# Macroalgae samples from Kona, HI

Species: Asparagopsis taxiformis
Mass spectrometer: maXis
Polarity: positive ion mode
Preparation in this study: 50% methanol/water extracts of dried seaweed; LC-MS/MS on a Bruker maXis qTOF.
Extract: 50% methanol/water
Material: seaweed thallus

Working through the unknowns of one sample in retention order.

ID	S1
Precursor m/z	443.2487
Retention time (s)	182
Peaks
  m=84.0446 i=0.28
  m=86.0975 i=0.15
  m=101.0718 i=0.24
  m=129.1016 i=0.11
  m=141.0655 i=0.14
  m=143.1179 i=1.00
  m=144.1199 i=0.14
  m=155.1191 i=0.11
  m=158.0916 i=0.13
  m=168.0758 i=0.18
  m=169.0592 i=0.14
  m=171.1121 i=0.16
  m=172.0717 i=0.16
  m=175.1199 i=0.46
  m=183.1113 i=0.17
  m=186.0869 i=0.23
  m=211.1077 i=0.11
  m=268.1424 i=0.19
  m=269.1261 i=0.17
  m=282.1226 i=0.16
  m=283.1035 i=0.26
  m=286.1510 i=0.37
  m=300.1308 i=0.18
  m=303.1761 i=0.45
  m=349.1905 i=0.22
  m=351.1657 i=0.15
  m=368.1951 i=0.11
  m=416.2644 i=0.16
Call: By mass alone: 172.0717 C6H10N3O3+, 143.1179 C7H15N2O+, 141.0655 C6H9N2O2+, 84.0446 C4H6NO+.

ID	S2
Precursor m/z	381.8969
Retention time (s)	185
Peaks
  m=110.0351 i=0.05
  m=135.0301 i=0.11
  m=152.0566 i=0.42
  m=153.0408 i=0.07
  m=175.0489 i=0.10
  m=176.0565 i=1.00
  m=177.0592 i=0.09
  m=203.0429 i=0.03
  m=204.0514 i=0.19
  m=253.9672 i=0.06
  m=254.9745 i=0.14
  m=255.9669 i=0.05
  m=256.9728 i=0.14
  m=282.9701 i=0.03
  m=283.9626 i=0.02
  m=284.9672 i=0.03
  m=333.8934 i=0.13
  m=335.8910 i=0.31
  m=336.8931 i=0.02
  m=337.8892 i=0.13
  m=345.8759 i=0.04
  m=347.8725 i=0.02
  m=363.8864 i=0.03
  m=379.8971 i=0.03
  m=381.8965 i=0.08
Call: Mass differences fit CH2O2 to 335.8910, CH4S to 333.8934. By mass alone: 135.0301 C5H3N4O+.

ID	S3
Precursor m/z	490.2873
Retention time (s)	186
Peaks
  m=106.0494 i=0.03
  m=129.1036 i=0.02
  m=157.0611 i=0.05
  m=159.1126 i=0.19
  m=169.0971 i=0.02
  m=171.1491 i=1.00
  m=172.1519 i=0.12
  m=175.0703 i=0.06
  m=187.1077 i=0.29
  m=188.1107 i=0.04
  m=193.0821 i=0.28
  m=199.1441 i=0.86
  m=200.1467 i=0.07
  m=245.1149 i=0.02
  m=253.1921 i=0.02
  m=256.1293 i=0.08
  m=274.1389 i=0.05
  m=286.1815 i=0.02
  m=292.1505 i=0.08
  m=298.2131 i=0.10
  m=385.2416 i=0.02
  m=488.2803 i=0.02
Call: Tentative composition C21H40N5O8+. This spectrum alone may not be enough to confirm it. (p = 0.54).
Annotated peaks: 157.0611 C6H9N2O3+; 159.1126 C7H15N2O2+; 171.1491 C9H19N2O+; 187.1077 C8H15N2O3+; 193.0821 C6H13N2O5+; 199.1441 C10H19N2O2+; 256.1293 C11H18N3O4+; 292.1505 C11H22N3O6+; 298.2131 C15H28N3O3+

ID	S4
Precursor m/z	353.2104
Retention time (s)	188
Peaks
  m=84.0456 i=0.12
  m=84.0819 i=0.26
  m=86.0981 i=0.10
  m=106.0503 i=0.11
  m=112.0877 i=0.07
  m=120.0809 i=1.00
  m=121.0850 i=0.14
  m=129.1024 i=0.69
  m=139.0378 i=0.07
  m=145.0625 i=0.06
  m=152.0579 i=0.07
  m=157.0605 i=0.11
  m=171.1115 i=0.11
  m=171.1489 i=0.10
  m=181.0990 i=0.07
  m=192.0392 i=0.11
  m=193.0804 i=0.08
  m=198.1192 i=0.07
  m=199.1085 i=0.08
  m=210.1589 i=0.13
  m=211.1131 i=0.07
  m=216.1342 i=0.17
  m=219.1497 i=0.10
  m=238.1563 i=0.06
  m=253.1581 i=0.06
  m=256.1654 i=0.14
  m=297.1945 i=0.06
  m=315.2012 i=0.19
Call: By mass alone: 129.1024 C6H13N2O+, 120.0809 C8H10N+, 106.0503 C3H8NO3+.

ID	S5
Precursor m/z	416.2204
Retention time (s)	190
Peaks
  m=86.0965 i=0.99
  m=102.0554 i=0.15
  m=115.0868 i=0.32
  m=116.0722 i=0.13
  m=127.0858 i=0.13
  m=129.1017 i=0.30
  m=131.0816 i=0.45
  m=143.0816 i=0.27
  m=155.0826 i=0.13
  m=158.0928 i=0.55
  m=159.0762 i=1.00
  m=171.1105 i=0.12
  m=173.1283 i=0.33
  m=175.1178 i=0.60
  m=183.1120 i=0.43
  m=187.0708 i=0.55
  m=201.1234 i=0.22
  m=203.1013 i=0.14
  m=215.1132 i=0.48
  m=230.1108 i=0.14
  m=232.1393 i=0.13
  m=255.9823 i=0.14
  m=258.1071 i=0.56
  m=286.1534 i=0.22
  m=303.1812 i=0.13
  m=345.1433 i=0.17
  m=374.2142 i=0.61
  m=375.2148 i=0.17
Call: By mass alone: 159.0762 C6H11N2O3+, 158.0928 C6H12N3O2+, 143.0816 C6H11N2O2+, 131.0816 C5H11N2O2+, 115.0868 C5H11N2O+, 102.0554 C4H8NO2+, 86.0965 C5H12N+.

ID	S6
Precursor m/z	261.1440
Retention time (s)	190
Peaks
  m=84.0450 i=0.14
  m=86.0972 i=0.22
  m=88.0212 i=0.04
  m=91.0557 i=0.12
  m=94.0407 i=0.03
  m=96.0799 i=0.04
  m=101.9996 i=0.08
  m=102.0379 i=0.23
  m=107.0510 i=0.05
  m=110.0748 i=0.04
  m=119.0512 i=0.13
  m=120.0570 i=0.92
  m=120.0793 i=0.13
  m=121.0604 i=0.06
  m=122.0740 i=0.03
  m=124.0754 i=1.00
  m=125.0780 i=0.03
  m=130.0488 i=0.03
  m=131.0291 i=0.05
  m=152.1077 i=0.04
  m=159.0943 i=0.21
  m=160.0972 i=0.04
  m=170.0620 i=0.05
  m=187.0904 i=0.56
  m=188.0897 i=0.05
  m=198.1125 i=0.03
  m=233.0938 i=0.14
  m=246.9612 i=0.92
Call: The ion is C11H21N2O5+. A better scan would help confirm this.

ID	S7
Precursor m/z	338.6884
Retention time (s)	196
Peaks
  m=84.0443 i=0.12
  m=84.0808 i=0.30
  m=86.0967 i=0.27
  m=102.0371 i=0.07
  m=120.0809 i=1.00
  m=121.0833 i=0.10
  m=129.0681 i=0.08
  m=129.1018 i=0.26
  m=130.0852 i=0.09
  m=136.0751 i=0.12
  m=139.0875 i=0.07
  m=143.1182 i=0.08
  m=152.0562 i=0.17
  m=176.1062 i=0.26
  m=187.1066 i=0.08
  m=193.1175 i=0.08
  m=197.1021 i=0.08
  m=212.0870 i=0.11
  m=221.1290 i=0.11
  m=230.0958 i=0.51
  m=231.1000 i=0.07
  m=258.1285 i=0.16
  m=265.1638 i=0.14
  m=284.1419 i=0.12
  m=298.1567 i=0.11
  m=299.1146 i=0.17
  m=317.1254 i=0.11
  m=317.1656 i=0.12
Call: By mass alone: 120.0809 C8H10N+, 86.0967 C5H12N+, 84.0808 C5H10N+, 84.0443 C4H6NO+.

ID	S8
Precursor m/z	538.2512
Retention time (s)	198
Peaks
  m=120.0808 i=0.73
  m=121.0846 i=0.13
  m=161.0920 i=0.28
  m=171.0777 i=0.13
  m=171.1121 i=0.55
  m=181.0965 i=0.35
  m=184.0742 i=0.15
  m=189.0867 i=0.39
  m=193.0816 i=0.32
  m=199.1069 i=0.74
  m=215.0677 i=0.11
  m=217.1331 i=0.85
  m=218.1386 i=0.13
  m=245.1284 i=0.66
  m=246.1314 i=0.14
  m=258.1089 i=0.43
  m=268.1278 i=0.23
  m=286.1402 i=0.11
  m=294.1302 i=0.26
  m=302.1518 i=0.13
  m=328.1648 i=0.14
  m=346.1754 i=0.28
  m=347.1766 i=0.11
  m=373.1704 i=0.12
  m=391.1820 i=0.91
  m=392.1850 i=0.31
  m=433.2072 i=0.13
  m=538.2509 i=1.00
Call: Tentative composition C24H36N5O9+. (p = 0.55).
Annotated peaks: 120.0808 C8H10N+; 161.0920 C6H13N2O3+; 171.0777 C7H11N2O3+; 189.0867 C7H13N2O4+; 193.0816 C6H13N2O5+; 199.1069 C7H13N5O2+•; 217.1331 C13H17N2O+; 245.1284 C14H17N2O2+; 258.1089 C10H16N3O5+; 286.1402 C12H20N3O5+; 294.1302 C10H20N3O7+; 302.1518 C18H22O4+•; 328.1648 C15H24N2O6+•; 346.1754 C18H24N3O4+; 391.1820 C15H27N4O8+; 433.2072 C18H31N3O9+•; 538.2509 precursor
